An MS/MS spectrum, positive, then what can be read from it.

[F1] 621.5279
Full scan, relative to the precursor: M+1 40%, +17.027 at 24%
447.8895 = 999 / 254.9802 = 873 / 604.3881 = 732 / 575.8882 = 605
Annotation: Likely inorganic or metal-containing ion. (p = 0.65). Eluted at 7.4 min. Energy setting: 35.

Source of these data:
Listed for the study as a whole: Petroselinum crispum, blank sample
MS platform: LTQ-FT (Thermo Fisher Scientific)
This injection: tissue: shoot; organism: Petroselinum crispum; treatment: cultivation shelf grown; cultivar: Paramount
Study: LC-MS analysis of parsley
